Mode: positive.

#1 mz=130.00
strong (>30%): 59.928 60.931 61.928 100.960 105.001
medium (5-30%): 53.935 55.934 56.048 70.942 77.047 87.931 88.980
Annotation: Likely inorganic or metal-containing ion. Elutes at 693 s.

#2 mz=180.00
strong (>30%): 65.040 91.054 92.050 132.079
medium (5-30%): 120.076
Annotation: Likely inorganic or metal-containing ion. A better scan would help confirm this. Elutes at 693 s.

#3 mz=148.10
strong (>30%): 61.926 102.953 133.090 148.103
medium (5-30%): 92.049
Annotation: Likely inorganic or metal-containing ion. A better scan would help confirm this. Elutes at 695 s.

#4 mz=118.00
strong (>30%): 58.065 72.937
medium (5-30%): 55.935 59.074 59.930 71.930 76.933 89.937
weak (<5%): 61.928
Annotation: Likely inorganic or metal-containing ion. Elutes at 696 s.

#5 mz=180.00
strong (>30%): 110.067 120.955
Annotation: Likely inorganic or metal-containing ion. A better scan would help confirm this. Elutes at 696 s.

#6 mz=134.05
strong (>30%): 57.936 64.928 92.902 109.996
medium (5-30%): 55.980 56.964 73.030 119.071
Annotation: Likely inorganic or metal-containing ion. A better scan would help confirm this. Elutes at 697 s.

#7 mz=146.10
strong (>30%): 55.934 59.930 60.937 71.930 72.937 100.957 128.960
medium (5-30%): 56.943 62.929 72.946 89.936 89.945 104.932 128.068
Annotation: Likely inorganic or metal-containing ion. Elutes at 698 s.

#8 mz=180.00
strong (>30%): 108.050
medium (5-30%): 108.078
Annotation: Likely inorganic or metal-containing ion. A better scan would help confirm this. Elutes at 699 s.

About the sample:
Source: Mus musculus
Instrument: ABI Sciex 5600 TripleTOF
Sample: material: serum; treatment: none (chow diet); genotype: wild type; chromatography: Reversed phase; ACQUITY UPLC BEH C18 (100 x 2.1mm,1.7um)
Project: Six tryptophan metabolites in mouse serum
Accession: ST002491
